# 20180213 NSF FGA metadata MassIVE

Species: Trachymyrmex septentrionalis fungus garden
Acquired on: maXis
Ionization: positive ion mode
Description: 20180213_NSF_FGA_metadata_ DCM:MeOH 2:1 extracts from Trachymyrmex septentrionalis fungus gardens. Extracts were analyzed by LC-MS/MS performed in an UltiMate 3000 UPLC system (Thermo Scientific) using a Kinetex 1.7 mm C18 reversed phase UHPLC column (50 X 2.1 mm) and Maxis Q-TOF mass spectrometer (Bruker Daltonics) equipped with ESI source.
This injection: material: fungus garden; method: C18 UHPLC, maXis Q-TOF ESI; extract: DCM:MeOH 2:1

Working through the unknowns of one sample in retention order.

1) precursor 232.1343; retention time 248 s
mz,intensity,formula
219.103,232,
218.096,159,
217.079,39,
204.081,26,
158.073,30,
156.081,999,C11H10N+ (loss of C3H8O2)
156.049,32,
154.063,26,
151.033,57,
151.015,26,
133.030,231,
132.043,54,C8H6NO+ (loss of C6H12O)
130.067,30,
129.067,40,
128.058,33,
127.058,25,
111.044,31,
Ion C14H18NO2+, likely [M+H]+ of C14H17NO2; structure open. A better scan would help confirm this.

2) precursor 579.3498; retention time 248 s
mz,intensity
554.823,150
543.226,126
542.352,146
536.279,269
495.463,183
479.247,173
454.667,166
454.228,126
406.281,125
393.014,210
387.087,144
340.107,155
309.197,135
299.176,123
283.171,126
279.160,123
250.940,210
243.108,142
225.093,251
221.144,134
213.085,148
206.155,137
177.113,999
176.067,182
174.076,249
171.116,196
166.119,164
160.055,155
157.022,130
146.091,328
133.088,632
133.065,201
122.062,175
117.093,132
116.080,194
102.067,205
Low-mass fragments fit 171.116 C13H15+, 116.080 C4H10N3O+. No formula scored well. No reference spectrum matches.

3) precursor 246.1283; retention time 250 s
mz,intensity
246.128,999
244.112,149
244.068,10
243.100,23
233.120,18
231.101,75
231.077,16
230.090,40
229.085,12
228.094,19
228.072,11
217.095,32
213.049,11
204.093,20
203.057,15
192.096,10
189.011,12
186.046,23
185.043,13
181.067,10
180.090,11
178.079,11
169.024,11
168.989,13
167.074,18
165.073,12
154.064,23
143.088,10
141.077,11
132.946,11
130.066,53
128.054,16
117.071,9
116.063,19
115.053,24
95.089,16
Tentative composition C18H16N+.

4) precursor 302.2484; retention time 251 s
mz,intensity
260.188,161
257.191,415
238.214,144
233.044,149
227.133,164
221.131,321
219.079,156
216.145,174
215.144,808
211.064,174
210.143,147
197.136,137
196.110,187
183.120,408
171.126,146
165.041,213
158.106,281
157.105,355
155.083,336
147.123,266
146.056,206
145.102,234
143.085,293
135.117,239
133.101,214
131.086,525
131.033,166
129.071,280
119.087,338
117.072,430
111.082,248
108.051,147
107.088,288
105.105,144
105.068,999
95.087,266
Tentative composition C20H32NO+. Some main peaks are unassigned, so the spectrum may be mixed.

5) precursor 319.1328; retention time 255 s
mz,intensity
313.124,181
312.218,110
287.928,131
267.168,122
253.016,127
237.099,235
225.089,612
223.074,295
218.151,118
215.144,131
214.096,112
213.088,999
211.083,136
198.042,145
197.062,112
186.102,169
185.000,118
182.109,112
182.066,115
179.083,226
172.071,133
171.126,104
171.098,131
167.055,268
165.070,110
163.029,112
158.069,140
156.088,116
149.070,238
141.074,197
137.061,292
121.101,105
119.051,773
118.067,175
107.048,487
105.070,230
Low-mass fragments fit 121.101 C9H13+, 105.070 C8H9+. No formula scored well. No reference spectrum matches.

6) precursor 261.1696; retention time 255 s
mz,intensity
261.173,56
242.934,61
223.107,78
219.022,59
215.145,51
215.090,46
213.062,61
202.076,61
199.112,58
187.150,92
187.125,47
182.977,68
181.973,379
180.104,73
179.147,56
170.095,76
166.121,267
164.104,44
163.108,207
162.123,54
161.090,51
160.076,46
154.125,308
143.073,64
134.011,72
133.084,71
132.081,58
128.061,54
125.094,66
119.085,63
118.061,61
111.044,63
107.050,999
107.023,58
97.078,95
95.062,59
Low-mass fragments fit 132.081 C9H10N+. No formula scored well. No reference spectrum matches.

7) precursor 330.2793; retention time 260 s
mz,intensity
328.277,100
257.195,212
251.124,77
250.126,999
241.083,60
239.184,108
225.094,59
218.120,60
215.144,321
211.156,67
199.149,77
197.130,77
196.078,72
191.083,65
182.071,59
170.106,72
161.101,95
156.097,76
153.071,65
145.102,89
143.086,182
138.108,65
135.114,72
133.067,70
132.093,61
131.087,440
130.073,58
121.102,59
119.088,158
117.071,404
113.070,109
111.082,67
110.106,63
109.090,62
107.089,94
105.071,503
Tentative composition C22H36NO+.

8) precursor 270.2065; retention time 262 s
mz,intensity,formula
253.198,56,
252.195,93,C15H26NO2+ (loss of H2O)
238.095,55,
224.204,105,
198.060,36,
195.115,34,
188.049,49,
179.041,104,
174.059,35,
171.121,60,
170.120,223,
170.069,36,
156.114,38,
155.079,34,
153.115,104,
153.096,75,
152.107,999,C9H14NO+ (loss of C6H14O2)
149.054,34,
147.078,40,
147.045,48,
142.124,91,
138.102,34,
135.081,60,C9H11O+ (loss of C6H17NO2)
132.994,37,
125.161,45,
125.115,93,
125.097,84,C8H13O+ (loss of C7H15NO2)
124.113,544,C8H14N+ (loss of C7H14O3)
117.070,42,C9H9+ (loss of C6H19NO3)
108.089,58,
107.087,143,
100.114,128,
100.071,54,
98.100,69,
97.103,60,
96.081,38,
Ion C15H28NO3+, likely [M+H]+ of C15H27NO3; structure open. A better scan would help confirm this.
